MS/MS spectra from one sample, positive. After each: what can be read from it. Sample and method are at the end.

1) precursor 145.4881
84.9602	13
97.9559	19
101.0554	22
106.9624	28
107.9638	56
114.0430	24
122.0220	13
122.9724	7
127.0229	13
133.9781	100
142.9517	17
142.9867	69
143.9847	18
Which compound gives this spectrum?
Reads as inorganic or metal-containing ion. (p = 0.80). Retention 0.9 min.

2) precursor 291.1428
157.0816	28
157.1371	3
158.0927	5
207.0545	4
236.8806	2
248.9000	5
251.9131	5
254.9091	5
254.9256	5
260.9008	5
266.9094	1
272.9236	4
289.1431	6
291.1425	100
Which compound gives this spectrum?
Composition C11H24NaO7+; not identified further. This ion alone may not settle the call. Retention 0.9 min.

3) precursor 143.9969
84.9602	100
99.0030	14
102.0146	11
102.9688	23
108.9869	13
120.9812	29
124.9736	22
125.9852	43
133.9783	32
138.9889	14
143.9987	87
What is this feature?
Reads as inorganic or metal-containing ion. (p = 0.80). Retention 1.0 min.

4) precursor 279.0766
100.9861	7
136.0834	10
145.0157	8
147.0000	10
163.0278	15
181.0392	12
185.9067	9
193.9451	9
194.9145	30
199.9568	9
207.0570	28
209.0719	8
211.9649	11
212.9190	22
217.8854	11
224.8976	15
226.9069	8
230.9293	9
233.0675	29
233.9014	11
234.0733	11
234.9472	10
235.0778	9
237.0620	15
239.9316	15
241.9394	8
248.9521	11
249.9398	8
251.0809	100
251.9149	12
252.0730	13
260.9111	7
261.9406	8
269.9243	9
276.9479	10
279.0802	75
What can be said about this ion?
Tentative composition C16H11N2O3+. This scan alone may not settle the call. Retention 0.9 min.

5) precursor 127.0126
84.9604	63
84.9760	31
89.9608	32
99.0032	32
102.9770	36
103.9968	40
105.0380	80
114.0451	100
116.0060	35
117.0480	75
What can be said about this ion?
Reads as inorganic or metal-containing ion. This scan alone may not settle the call. (p = 0.72). Retention 1.0 min.

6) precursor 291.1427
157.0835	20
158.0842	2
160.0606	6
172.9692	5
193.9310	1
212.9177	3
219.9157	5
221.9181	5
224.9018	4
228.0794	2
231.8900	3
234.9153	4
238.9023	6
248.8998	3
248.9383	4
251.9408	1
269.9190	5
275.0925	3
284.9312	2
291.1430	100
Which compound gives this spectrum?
Tentative composition C11H24NaO7+. This ion alone may not settle the call. Retention 0.9 min.

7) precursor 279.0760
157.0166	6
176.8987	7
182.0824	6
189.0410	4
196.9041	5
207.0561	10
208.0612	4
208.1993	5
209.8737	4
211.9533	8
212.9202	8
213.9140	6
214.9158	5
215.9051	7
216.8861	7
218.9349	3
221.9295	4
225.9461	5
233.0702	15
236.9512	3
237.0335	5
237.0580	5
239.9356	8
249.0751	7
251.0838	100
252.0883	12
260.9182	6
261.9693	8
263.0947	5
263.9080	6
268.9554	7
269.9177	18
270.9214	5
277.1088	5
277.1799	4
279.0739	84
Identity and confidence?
Tentative composition C16H11N2O3+. This scan alone may not settle the call. (p = 0.75). Retention 0.9 min.
Annotated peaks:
- 279.0739 C16H11N2O3+ precursor
- 251.0838 C15H11N2O2+ loss of CO
- 233.0702 C15H9N2O+ loss of CH2O2
- 207.0561 C13H7N2O+ loss of C3H4O2

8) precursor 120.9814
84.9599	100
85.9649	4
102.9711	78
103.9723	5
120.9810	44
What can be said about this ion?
Reads as inorganic or metal-containing ion. This scan alone may not settle the call. (p = 0.73). Retention 0.9 min.

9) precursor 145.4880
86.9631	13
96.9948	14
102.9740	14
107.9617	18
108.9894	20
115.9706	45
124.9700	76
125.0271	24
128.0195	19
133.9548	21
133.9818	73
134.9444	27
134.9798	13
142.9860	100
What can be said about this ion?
Reads as inorganic or metal-containing ion. (p = 0.80). Retention 0.9 min.

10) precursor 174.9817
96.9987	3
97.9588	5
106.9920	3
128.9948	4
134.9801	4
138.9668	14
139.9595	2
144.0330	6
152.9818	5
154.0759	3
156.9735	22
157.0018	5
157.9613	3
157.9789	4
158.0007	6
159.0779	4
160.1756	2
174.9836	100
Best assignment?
Reads as inorganic or metal-containing ion. This scan alone may not settle the call. (p = 0.77). Retention 0.9 min.

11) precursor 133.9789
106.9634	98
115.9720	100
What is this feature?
Reads as inorganic or metal-containing ion. This scan alone may not settle the call. (p = 0.73). Retention 1.0 min.

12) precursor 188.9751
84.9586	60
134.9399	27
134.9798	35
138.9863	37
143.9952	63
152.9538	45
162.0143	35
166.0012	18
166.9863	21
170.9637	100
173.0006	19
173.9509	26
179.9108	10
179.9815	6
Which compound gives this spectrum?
Reads as inorganic or metal-containing ion. This scan alone may not settle the call. (p = 0.78). Retention 1.0 min.

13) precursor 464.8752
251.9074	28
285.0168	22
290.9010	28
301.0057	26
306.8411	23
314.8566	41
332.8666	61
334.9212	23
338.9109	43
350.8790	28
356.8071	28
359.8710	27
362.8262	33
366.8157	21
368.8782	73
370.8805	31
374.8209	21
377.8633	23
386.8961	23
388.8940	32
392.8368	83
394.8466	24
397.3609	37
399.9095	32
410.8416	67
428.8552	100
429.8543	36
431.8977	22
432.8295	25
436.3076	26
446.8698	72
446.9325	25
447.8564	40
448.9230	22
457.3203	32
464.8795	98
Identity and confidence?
Mass differences fit 2 H2O to 428.8552, 3 H2O to 410.8416. No confident formula. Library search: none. Retention 1.0 min.

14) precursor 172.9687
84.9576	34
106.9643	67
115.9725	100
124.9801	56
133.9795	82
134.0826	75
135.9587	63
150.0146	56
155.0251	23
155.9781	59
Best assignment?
Reads as inorganic or metal-containing ion. This scan alone may not settle the call. (p = 0.74). Retention 0.8 min.

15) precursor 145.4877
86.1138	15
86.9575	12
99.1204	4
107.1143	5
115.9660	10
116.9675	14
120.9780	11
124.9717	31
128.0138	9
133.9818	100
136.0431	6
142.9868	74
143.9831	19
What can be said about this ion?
Reads as inorganic or metal-containing ion. (p = 0.80). Retention 0.9 min.

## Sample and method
Species: Homo sapiens
MS platform: maXis
Study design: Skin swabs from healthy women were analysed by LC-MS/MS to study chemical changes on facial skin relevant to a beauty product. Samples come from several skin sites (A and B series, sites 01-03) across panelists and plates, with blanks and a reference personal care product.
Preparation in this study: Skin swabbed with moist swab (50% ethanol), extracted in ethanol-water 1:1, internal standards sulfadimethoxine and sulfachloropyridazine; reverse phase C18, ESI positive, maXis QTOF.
Sample metadata: method: C18 reverse phase, ESI positive, maXis; material: facial skin swab; clinical group: healthy; extract: ethanol-water 1:1
Title: Shiseido skin samples
Accession: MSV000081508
